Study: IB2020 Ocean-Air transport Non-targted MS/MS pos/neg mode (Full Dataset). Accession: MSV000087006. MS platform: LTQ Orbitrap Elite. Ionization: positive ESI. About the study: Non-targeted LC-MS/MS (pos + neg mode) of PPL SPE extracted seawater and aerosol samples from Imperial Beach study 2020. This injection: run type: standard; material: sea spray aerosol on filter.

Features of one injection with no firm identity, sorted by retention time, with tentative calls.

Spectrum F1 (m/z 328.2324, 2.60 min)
**large (above 15% of base peak)** 89.0593 [C4H9O2+] / 133.0856 [C6H13O3+ (loss of C8H21NO4)] / 177.1118 [C8H17O4+ (loss of C6H17NO3)] / 283.1746 [C12H27O7+ (loss of C2H7N)]
**small (below 15%)** 107.0698 [C4H11O3+] / 151.0957 [C6H15O4+ (loss of C8H19NO3)] / 195.1224 [C8H19O5+ (loss of C6H15NO2)] / 239.1487 [C10H23O6+ (loss of C4H11NO)]
Interpretation: Tentatively CCOCCOCCOCCOCCOCCOCCO (C14H30O7, [M+NH4]+). Class: Organooxygen compounds. (p = 0.63).
Candidates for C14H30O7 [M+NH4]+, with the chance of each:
0.63 CCOCCOCCOCCOCCOCCOCCO
0.37 not listed

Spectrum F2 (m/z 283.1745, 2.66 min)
**large (above 15% of base peak)** 89.0593 [C4H9O2+ (loss of C8H18O5)] / 125.0207 / 133.0856 [C6H13O3+ (loss of C6H14O4)] / 169.0466 / 195.0993 / 221.1138 / 225.0729 / 265.1037
**small (below 15%)** 107.0698 [C4H11O3+ (loss of C8H16O4)] / 123.0414 / 163.0710 / 167.1042 / 177.1115 [C8H17O4+ (loss of C4H10O3)] / 181.0823 / 193.0823 / 209.0773 / 219.0990 / 223.0938
Interpretation: Tentatively Hexaethylene glycol, OCCOCCOCCOCCOCCOCCO (C12H26O7, [M+H]+). (p = 0.61).
Candidates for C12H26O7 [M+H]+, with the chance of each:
0.61 Hexaethylene glycol, OCCOCCOCCOCCOCCOCCO
0.39 not listed

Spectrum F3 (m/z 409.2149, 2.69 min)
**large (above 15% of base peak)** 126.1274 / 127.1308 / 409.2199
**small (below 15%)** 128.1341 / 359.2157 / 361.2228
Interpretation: Small ions: 126.1274 C8H16N+. Ranked ion formulas (unconfirmed): C21H33N2O4S+ (36% of fragment height).

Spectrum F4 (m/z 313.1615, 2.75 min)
**large (above 15% of base peak)** 181.0831 [C8H14NaO3+ (loss of C6H12O3)] / 183.0623 [C7H12NaO4+ (loss of C7H14O2)] / 195.0986 [C9H16NaO3+ (loss of C5H10O3)] / 313.1608 [precursor]
**small (below 15%)** 123.0413 / 138.0647 / 209.0783 [C9H14NaO4+ (loss of C5H12O2)] / 211.1294 [C10H20NaO3+ (loss of C4H6O3)]
Interpretation: Likely formula C14H26O6 ([M+Na]+, ion C14H26NaO6+). (p = 0.88)

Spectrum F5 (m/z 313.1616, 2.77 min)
**large (above 15% of base peak)** 181.0831 [C8H14NaO3+ (loss of C6H12O3)] / 183.0622 [C7H12NaO4+ (loss of C7H14O2)] / 313.1611 [precursor]
**small (below 15%)** 123.0412 / 138.0648 / 195.0987 [C9H16NaO3+ (loss of C5H10O3)] / 209.0786 [C9H14NaO4+ (loss of C5H12O2)] / 211.1300 [C10H20NaO3+ (loss of C4H6O3)] / 255.1191 [C11H20NaO5+ (loss of C3H6O)]
Interpretation: Likely formula C14H26O6 ([M+Na]+, ion C14H26NaO6+). (p = 0.88)

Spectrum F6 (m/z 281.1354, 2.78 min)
**large (above 15% of base peak)** 179.1037 [C9H16NaO2+ (loss of C4H6O3)] / 223.0935 [C10H16NaO4+ (loss of C3H6O)] / 237.1091 [C11H18NaO4+ (loss of C2H4O)] / 281.1349 [precursor]
**small (below 15%)** 123.0412 / 125.0205 [C4H6NaO3+ (loss of C9H16O2)] / 193.0831 [C9H14NaO3+ (loss of C4H8O2)] / 219.1350 [C12H20NaO2+ (loss of CH2O3)] / 235.0936 [C11H16NaO4+ (loss of C2H6O)] / 263.0885
Interpretation: Likely formula C13H22O5 ([M+Na]+, ion C13H22NaO5+). (p = 0.84)

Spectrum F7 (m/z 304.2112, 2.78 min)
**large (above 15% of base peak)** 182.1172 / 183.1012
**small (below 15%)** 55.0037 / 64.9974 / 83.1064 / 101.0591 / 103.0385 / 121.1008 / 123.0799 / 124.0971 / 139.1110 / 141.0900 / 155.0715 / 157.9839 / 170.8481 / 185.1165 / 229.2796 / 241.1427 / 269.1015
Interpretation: Small ions: 141.0900 C8H13O2+, 139.1110 C9H15O+, 103.0385 C4H7O3+, 101.0591 C5H9O2+. Ranked ion formulas (unconfirmed): C15H30NO5+ (40% of fragment height).

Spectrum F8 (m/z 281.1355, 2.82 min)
**large (above 15% of base peak)** 179.1037 [C9H16NaO2+ (loss of C4H6O3)] / 223.0934 [C10H16NaO4+ (loss of C3H6O)] / 281.1347 [precursor]
**small (below 15%)** 123.0412 / 125.0205 [C4H6NaO3+ (loss of C9H16O2)] / 219.1347 [C12H20NaO2+ (loss of CH2O3)] / 235.0936 [C11H16NaO4+ (loss of C2H6O)] / 263.0879
Interpretation: Likely formula C13H22O5 ([M+Na]+, ion C13H22NaO5+). (p = 0.85)

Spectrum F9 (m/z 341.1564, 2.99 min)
**large (above 15% of base peak)** 89.0593 [C4H9O2+] / 103.0386 [C4H7O3+] / 133.0856 [C6H13O3+] / 183.0623 [C7H12NaO4+ (loss of C8H14O3)] / 209.0780 [C9H14NaO4+ (loss of C6H12O3)] / 341.1561 [precursor]
**small (below 15%)** 87.0437 [C4H7O2+] / 131.0699 [C6H11O3+] / 147.0646 [C6H11O4+ (loss of C9H15NaO3)] / 181.0832 [C8H14NaO3+ (loss of C7H12O4)] / 193.1197 [C10H18NaO2+ (loss of C5H8O5)] / 279.1205 / 311.1092 [C13H20NaO7+ (loss of C2H6)] / 323.1088
Interpretation: Ion formula probably C15H26NaO7+. (p = 0.65)

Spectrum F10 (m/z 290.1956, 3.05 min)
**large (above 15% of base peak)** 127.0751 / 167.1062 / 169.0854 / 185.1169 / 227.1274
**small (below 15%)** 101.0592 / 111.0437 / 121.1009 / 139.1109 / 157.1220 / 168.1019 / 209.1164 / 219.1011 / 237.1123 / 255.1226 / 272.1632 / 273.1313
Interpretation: Ion formula probably C14H28NO5+.

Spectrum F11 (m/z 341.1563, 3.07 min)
**large (above 15% of base peak)** 183.0622 [C7H12NaO4+ (loss of C8H14O3)] / 209.0778 [C9H14NaO4+ (loss of C6H12O3)] / 341.1552 [precursor]
**small (below 15%)** 138.0648 / 181.0828 [C8H14NaO3+ (loss of C7H12O4)] / 193.1195 [C10H18NaO2+ (loss of C5H8O5)]
Interpretation: Likely formula C15H26O7 ([M+Na]+, ion C15H26NaO7+). (p = 0.78)

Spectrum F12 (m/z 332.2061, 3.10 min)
**large (above 15% of base peak)** 101.0592 [C5H9O2+] / 127.0751 [C7H11O2+] / 139.1111 [C9H15O+ (loss of C7H15NO5)] / 167.1063 [C10H15O2+ (loss of C6H15NO4)] / 169.0856 [C9H13O3+ (loss of C7H17NO3)] / 185.1168 [C10H17O3+ (loss of C6H13NO3)] / 251.1274 [C14H19O4+ (loss of C2H11NO2)] / 269.1379 [C14H21O5+ (loss of C2H9NO)] / 332.2068 [precursor]
**small (below 15%)** 103.0388 [C4H7O3+] / 109.0641 [C7H9O+] / 111.0438 [C6H7O2+] / 121.1003 [C9H13+] / 123.0798 [C8H11O+] / 125.0599 [C7H9O2+] / 157.1218 [C9H17O2+ (loss of C7H13NO4)] / 165.0909 [C10H13O2+ (loss of C6H17NO4)] / 183.1009 [C10H15O3+ (loss of C6H15NO3)] / 187.1116 [C13H15O+ (loss of C3H15NO5)] / 205.1224 [C13H17O2+ (loss of C3H13NO4)] / 223.1328 [C13H19O3+ (loss of C3H11NO3)] / 231.9079 / 233.1166 [C14H17O3+ (loss of C2H13NO3)] / 271.0214 / 285.7844 / 287.1479 [C14H23O6+ (loss of C2H7N)]
Interpretation: Likely formula C16H26O6 ([M+NH4]+, ion C16H30NO6+). (p = 0.82)

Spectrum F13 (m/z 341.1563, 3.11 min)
**large (above 15% of base peak)** 183.0624 [C7H12NaO4+ (loss of C8H14O3)] / 209.0780 [C9H14NaO4+ (loss of C6H12O3)] / 341.1559 [precursor]
**small (below 15%)** 181.0831 [C8H14NaO3+ (loss of C7H12O4)] / 323.1086
Interpretation: Likely formula C15H26O7 ([M+Na]+, ion C15H26NaO7+). (p = 0.78)

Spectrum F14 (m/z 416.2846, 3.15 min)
**large (above 15% of base peak)** 89.0593 [C4H9O2+] / 133.0856 [C6H13O3+] / 177.1117 [C8H17O4+] / 371.2263 [C16H35O9+ (loss of C2H7N)]
**small (below 15%)** 107.0699 [C4H11O3+] / 283.1746 [C12H27O7+ (loss of C6H15NO2)] / 327.2014
Interpretation: Likely formula C18H38O9 ([M+NH4]+, ion C18H42NO9+). Class: Organooxygen compounds. (p = 0.84).
Candidates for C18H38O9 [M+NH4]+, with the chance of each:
0.41 3,6,9,12,15,18,21,24-octaoxahexacosan-1-ol, CCOCCOCCOCCOCCOCCOCCOCCOCCO
0.59 not listed

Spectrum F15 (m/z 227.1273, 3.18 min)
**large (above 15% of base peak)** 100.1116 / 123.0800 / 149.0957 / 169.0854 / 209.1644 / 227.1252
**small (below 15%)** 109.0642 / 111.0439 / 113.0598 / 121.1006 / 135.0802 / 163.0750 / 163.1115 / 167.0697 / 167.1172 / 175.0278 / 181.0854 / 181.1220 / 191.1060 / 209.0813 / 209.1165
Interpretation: Likely formula C12H18O4 ([M+H]+, ion C12H19O4+).

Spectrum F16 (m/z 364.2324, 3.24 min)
**large (above 15% of base peak)** 97.0645 [C6H9O+] / 101.0593 [C5H9O2+] / 109.0645 [C7H9O+] / 111.0440 [C6H7O2+] / 115.0750 [C6H11O2+] / 123.0802 [C8H11O+] / 125.0594 [C7H9O2+] / 169.0856 [C9H13O3+ (loss of C8H21NO4)] / 251.1270 [C14H19O4+ (loss of C3H15NO3)] / 346.1991 / 364.2312 [precursor]
**small (below 15%)** 73.0648 [C4H9O+] / 81.0695 [C6H9+] / 105.0775 / 113.0954 [C7H13O+] / 127.0744 [C7H11O2+] / 141.0900 [C8H13O2+] / 153.0540 [C8H9O3+] / 155.1064 [C9H15O2+] / 167.0697 [C9H11O3+ (loss of C8H23NO4)] / 185.0807 [C9H13O4+ (loss of C8H21NO3)] / 205.1214 / 209.1159 / 211.0955 / 233.1153 / 249.9263 / 280.7639 / 309.2208
Interpretation: Likely formula C17H30O7 ([M+NH4]+, ion C17H34NO7+). (p = 0.90)
